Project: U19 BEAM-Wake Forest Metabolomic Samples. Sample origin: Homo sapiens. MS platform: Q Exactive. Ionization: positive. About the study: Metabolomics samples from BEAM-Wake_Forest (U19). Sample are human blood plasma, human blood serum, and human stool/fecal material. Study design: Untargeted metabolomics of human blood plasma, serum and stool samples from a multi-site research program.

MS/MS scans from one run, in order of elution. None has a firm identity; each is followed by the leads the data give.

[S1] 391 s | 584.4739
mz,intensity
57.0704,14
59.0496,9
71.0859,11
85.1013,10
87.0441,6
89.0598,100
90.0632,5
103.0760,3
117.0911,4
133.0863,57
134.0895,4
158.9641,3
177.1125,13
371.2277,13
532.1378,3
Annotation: [M+NH4]+ of C30H62O9; a weak lead is CCCCCCCCCCCCCCOCCOCCOCCOCCOCCOCCOCCOCCO or something close to it. Class: Organooxygen compounds. Estimated probability 0.57.
Possible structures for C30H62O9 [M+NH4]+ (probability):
- CCCCCCCCCCCCCCOCCOCCOCCOCCOCCOCCOCCOCCO, p=57%
- something else, p=43%
Annotated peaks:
- 371.2277: C16H35O9+
- 177.1125: C8H17O4+
- 133.0863: C6H13O3+
- 117.0911: C6H13O2+
- 89.0598: C4H9O2+
- 87.0441: C4H7O2+
- 85.1013: C6H13+
- 71.0859: C5H11+
- 59.0496: C3H7O+
- 57.0704: C4H9+

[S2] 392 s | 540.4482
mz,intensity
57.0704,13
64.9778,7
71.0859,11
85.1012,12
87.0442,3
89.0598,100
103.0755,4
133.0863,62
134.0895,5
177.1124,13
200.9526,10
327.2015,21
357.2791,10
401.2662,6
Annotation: [M+NH4]+ of C28H58O8; a weak lead is CCCCCCCCCCCCCCOCCOCCOCCOCCOCCOCCOCCO or something close to it. Class: Organooxygen compounds. Estimated probability 0.57.
Possible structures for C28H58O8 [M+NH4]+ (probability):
- CCCCCCCCCCCCCCOCCOCCOCCOCCOCCOCCOCCO, p=57%
- something else, p=43%
Annotated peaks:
- 327.2015: C14H31O8+
- 85.1012: C6H13+
- 71.0859: C5H11+
- 57.0704: C4H9+

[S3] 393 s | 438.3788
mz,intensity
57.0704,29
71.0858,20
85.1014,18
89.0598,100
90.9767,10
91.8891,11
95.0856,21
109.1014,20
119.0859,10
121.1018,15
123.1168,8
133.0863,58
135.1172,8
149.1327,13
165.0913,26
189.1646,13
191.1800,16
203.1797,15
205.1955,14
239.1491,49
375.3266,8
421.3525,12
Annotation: Ion formula probably C23H52NO6+. Estimated probability 0.58.
Possible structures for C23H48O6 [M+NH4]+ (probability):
- 2-[2-[2-[2-(2-tridecoxyethoxy)ethoxy]ethoxy]ethoxy]ethanol, CCCCCCCCCCCCCOCCOCCOCCOCCOCCO, p=38%
- CCCCCCCC(CCCCC)OCCOCCOCCOCCOCCO, p=3%
- something else, p=59%
Annotated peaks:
- 421.3525: C23H49O6+ (loss of NH3)
- 239.1491: C10H23O6+
- 205.1955: C15H25+
- 203.1797: C15H23+
- 191.1800: C14H23+
- 189.1646: C14H21+
- 165.0913: C10H13O2+
- 149.1327: C11H17+
- 135.1172: C10H15+
- 123.1168: C9H15+
- 121.1018: C9H13+
- 119.0859: C9H11+
- 109.1014: C8H13+
- 95.0856: C7H11+
- 85.1014: C6H13+
- 71.0858: C5H11+
- 57.0704: C4H9+

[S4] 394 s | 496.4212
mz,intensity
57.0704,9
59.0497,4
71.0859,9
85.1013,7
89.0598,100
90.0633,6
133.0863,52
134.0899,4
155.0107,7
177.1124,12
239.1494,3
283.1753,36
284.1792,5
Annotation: Likely formula C26H54O7 ([M+NH4]+, ion C26H58NO7+). Estimated probability 0.88.
Possible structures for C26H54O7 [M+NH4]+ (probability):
- 3,6,9,12,15,18-Hexaoxadotriacontan-1-ol, CCCCCCCCCCCCCCOCCOCCOCCOCCOCCOCCO, p=30%
- CCCCCCCCCCCCC(C)OCCOCCOCCOCCOCCOCCO (in silico), p=7%
- something else, p=63%
Annotated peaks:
- 283.1753: C12H27O7+
- 85.1013: C6H13+
- 71.0859: C5H11+
- 57.0704: C4H9+

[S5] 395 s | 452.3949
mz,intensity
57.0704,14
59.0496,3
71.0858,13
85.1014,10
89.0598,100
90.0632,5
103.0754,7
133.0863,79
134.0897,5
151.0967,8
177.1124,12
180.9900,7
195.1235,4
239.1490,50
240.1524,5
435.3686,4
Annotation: Likely CCCCCCCCCCCCCCOCCOCCOCCOCCOCCO or a close isomer (C24H50O6, [M+NH4]+). Estimated probability 0.73.
Possible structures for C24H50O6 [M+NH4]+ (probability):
- CCCCCCCCCCCCCCOCCOCCOCCOCCOCCO, p=73%
- something else, p=27%
Annotated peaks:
- 239.1490: C10H23O6+
- 195.1235: C8H19O5+
- 151.0967: C6H15O4+
- 103.0754: C5H11O2+
- 85.1014: C6H13+
- 71.0858: C5H11+
- 57.0704: C4H9+

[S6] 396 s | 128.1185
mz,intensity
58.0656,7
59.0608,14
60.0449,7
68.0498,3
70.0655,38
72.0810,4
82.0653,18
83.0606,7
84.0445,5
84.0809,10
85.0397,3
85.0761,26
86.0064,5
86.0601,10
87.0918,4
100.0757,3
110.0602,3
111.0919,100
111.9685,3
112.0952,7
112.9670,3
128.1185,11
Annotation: Likely formula C6H13N3 ([M+H]+, ion C6H14N3+). Estimated probability 0.79.
Annotated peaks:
- 128.1185: precursor
- 111.0919: C6H11N2+ (loss of NH3)
- 87.0918: C4H11N2+ (loss of C2H3N)
- 85.0761: C4H9N2+ (loss of C2H5N)
- 84.0809: C5H10N+ (loss of CH4N2)
- 83.0606: C4H7N2+ (loss of C2H7N)
- 82.0653: C5H8N+ (loss of CH6N2)
- 72.0810: C4H10N+ (loss of C2H4N2)
- 70.0655: C4H8N+ (loss of C2H6N2)
- 59.0608: C2H7N2+ (loss of C4H7N)
- 58.0656: C3H8N+ (loss of C3H6N2)

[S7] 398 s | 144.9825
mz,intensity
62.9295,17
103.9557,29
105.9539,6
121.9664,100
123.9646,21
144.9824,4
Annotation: Reads as inorganic or metal-containing ion. Estimated probability 0.80.

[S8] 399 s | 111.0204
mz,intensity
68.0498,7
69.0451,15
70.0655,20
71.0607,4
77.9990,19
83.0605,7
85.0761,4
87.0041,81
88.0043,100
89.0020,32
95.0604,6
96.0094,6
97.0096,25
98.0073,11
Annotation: No confident formula. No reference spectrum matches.

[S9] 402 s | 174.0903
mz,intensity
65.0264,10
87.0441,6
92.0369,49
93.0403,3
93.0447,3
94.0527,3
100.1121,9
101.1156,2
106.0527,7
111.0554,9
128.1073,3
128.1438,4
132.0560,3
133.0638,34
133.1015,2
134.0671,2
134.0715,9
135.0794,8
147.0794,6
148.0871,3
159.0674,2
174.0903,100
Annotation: Mass differences fit HCN to 147.0794. Low-mass fragments fit 134.0715 C7H8N3+, 132.0560 C7H6N3+, 100.1121 C6H14N+. No confident formula. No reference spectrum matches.

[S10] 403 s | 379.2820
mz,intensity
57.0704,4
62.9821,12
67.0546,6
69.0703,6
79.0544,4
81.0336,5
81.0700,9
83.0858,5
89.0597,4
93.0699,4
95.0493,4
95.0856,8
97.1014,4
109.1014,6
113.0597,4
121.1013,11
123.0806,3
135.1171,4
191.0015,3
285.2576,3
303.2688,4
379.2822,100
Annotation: Composition C21H40NaO4+; not identified further. Class: Glycerolipids. This ion alone may not settle the call. Estimated probability 0.94.
Annotated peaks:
- 379.2822: precursor
- 303.2688: C21H35O+ (loss of H5NaO3)
- 285.2576: C21H33+ (loss of H7NaO4)
- 135.1171: C10H15+
- 123.0806: C8H11O+
- 121.1013: C9H13+
- 113.0597: C6H9O2+
- 109.1014: C8H13+
- 97.1014: C7H13+
- 95.0856: C7H11+
- 95.0493: C6H7O+
- 93.0699: C7H9+
- 83.0858: C6H11+
- 81.0700: C6H9+
- 81.0336: C5H5O+
- 79.0544: C6H7+
- 69.0703: C5H9+
- 67.0546: C5H7+
- 57.0704: C4H9+

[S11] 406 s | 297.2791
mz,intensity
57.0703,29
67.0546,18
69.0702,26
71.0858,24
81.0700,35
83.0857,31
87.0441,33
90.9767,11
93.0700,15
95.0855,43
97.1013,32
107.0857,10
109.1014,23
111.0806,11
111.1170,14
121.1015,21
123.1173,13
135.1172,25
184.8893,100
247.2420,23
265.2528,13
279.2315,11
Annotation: Composition C19H37O2+; not identified further. Estimated probability 0.99.
Annotated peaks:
- 265.2528: C18H33O+ (loss of CH4O)
- 247.2420: C18H31+ (loss of CH6O2)
- 135.1172: C10H15+
- 123.1173: C9H15+
- 121.1015: C9H13+
- 111.1170: C8H15+
- 111.0806: C7H11O+
- 109.1014: C8H13+
- 107.0857: C8H11+
- 97.1013: C7H13+
- 95.0855: C7H11+
- 93.0700: C7H9+
- 87.0441: C4H7O2+
- 83.0857: C6H11+
- 81.0700: C6H9+
- 71.0858: C5H11+
- 69.0702: C5H9+
- 67.0546: C5H7+
- 57.0703: C4H9+

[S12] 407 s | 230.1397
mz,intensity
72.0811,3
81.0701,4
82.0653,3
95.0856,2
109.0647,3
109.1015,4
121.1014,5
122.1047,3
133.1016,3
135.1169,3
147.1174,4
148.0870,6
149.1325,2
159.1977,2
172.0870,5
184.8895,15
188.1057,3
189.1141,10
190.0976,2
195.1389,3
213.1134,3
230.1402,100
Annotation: Composition C12H16N5+; not identified further. This scan alone may not settle the call. Estimated probability 0.91.
Annotated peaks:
- 230.1402: precursor
- 213.1134: C12H13N4+ (loss of NH3)
- 189.1141: C10H13N4+ (loss of C2H3N)
- 188.1057: C10H12N4+•
- 172.0870: C10H10N3+ (loss of C2H6N2)
- 148.0870: C8H10N3+ (loss of C4H6N2)
- 121.1014: C9H13+
- 109.1015: C8H13+
- 95.0856: C7H11+
- 82.0653: C5H8N+
- 81.0701: C6H9+
- 72.0811: C4H10N+

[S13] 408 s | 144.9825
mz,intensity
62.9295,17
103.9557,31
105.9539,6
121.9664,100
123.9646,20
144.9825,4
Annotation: Reads as inorganic or metal-containing ion. Estimated probability 0.80.

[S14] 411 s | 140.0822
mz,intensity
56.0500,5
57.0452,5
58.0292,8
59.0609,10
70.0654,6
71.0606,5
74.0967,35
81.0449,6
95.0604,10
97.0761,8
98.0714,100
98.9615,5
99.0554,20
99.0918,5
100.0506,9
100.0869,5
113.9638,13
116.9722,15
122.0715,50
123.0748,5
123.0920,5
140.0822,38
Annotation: Likely formula C6H9N3O ([M+H]+, ion C6H10N3O+). Estimated probability 0.83.
Annotated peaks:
- 140.0822: precursor
- 122.0715: C6H8N3+ (loss of H2O)
- 100.0506: C3H6N3O+ (loss of C3H4)
- 99.0554: C4H7N2O+ (loss of C2H3N)
- 98.0714: C4H8N3+ (loss of C2H2O)
- 97.0761: C5H9N2+ (loss of HNCO)
- 95.0604: C5H7N2+ (loss of CH3NO)
- 81.0449: C4H5N2+ (loss of C2H5NO)
- 71.0606: C3H7N2+ (loss of C3H3NO)
- 70.0654: C4H8N+ (loss of C2H2N2O)
- 59.0609: C2H7N2+ (loss of C4H3NO)
- 58.0292: C2H4NO+ (loss of C4H6N2)
- 57.0452: C2H5N2+ (loss of C4H5NO)
- 56.0500: C3H6N+ (loss of C3H4N2O)

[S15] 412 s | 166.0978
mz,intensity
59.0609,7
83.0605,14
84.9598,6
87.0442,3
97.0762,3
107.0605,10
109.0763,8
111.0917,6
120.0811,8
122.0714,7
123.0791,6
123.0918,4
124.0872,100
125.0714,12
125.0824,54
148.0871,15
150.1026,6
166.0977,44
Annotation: Likely formula C8H11N3O ([M+H]+, ion C8H12N3O+). Estimated probability 0.88.
Possible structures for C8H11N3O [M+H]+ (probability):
- N-(2,5-dimethylpyrimidin-4-yl)acetamide, CC(=O)Nc1nc(C)ncc1C (in silico), p=9%
- CC(=O)Nc1cnc(C)nc1C (in silico), p=4%
- CC(=O)Nc1nc(C)cnc1C (in silico), p=4%
- something else, p=83%
Annotated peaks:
- 166.0977: precursor
- 148.0871: C8H10N3+ (loss of H2O)
- 125.0714: C6H9N2O+ (loss of C2H3N)
- 124.0872: C6H10N3+ (loss of C2H2O)
- 123.0918: C7H11N2+ (loss of HNCO)
- 122.0714: C6H8N3+ (loss of C2H4O)
- 111.0917: C6H11N2+ (loss of C2HNO)
- 109.0763: C6H9N2+ (loss of C2H3NO)
- 107.0605: C6H7N2+ (loss of C2H5NO)
- 83.0605: C4H7N2+ (loss of C4H5NO)
- 59.0609: C2H7N2+

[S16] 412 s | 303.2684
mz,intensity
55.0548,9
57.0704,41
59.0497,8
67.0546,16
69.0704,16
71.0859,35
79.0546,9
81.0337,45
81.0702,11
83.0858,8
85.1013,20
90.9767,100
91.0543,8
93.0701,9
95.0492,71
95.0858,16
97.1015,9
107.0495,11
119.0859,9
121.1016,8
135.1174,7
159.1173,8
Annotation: Composition C21H35O+; not identified further. This ion alone may not settle the call. Estimated probability 0.91.
Annotated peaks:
- 159.1173: C12H15+
- 135.1174: C10H15+
- 121.1016: C9H13+
- 119.0859: C9H11+
- 107.0495: C7H7O+
- 97.1015: C7H13+
- 95.0858: C7H11+
- 95.0492: C6H7O+
- 93.0701: C7H9+
- 91.0543: C7H7+
- 85.1013: C6H13+
- 83.0858: C6H11+
- 81.0702: C6H9+
- 81.0337: C5H5O+
- 79.0546: C6H7+
- 71.0859: C5H11+
- 69.0704: C5H9+
- 67.0546: C5H7+
- 59.0497: C3H7O+
- 57.0704: C4H9+
- 55.0548: C4H7+

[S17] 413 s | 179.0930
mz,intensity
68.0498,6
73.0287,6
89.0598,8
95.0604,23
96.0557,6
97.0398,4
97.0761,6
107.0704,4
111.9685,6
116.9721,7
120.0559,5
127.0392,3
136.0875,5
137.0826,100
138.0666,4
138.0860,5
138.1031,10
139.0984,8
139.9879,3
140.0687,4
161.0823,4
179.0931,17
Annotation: Likely formula C8H10N4O ([M+H]+, ion C8H11N4O+). Estimated probability 0.82.
Annotated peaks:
- 179.0931: precursor
- 137.0826: C6H9N4+ (loss of C2H2O)
- 136.0875: C7H10N3+ (loss of HNCO)
- 120.0559: C6H6N3+ (loss of C2H5NO)
- 97.0761: C5H9N2+ (loss of C3H2N2O)
- 96.0557: C4H6N3+ (loss of C4H5NO)
- 95.0604: C5H7N2+ (loss of C3H4N2O)
- 68.0498: C4H6N+

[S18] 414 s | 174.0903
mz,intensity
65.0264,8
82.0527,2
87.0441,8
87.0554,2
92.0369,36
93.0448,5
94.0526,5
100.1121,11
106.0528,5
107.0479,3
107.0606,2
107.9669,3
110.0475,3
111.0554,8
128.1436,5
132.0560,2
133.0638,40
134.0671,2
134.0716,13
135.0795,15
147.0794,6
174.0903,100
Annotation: Mass differences fit HCN to 147.0794. Low-mass fragments fit 134.0716 C7H8N3+, 132.0560 C7H6N3+, 107.0606 C6H7N2+, 100.1121 C6H14N+. No confident formula. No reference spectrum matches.

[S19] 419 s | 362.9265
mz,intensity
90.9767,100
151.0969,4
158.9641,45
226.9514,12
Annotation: Probably not a sample metabolite as such: salt cluster ion, C5H5O10Na6+. Estimated probability 0.94.

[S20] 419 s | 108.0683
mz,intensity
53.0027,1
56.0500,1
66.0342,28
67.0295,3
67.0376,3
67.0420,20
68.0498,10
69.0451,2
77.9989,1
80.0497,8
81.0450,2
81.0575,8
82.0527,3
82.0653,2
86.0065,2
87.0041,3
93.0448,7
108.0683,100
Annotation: Mass differences fit HCN to 81.0575. Low-mass fragments fit 93.0448 C5H5N2+, 81.0450 C4H5N2+, 80.0497 C5H6N+, 69.0451 C3H5N2+, 68.0498 C4H6N+, 67.0295 C3H3N2+, 66.0342 C4H4N+. No confident formula. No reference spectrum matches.

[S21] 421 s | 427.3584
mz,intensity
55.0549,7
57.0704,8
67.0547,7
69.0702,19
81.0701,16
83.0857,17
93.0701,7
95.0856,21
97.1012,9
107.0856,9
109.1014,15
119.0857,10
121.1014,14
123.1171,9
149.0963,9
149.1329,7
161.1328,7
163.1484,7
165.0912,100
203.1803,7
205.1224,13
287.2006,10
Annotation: Likely formula C29H46O2 ([M+H]+, ion C29H47O2+). Estimated probability 0.80.
Possible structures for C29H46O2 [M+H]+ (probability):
- CC(C)=CCCC(C)=CCCC(C)CCCC1(C)CCc2c(C)c(O)c(C)c(C)c2O1, p=49%
- something else, p=51%
Annotated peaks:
- 287.2006: C19H27O2+
- 205.1224: C13H17O2+
- 203.1803: C15H23+
- 165.0912: C10H13O2+
- 163.1484: C12H19+
- 161.1328: C12H17+
- 149.1329: C11H17+
- 149.0963: C10H13O+
- 123.1171: C9H15+
- 121.1014: C9H13+
- 119.0857: C9H11+
- 109.1014: C8H13+
- 107.0856: C8H11+
- 97.1012: C7H13+
- 95.0856: C7H11+
- 93.0701: C7H9+
- 83.0857: C6H11+
- 81.0701: C6H9+
- 69.0702: C5H9+
- 67.0547: C5H7+
- 57.0704: C4H9+
- 55.0549: C4H7+

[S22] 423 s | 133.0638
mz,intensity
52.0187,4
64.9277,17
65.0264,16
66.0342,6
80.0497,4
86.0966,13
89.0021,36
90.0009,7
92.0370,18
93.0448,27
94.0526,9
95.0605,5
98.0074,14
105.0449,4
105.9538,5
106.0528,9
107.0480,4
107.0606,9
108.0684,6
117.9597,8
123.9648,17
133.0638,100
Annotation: Mass differences fit HCN to 106.0528. Low-mass fragments fit 105.0449 C6H5N2+, 93.0448 C5H5N2+, 86.0966 C5H12N+, 66.0342 C4H4N+. Often a marker: 86.0966 (leucine or isoleucine immonium); isomers are possible. No confident formula. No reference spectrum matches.
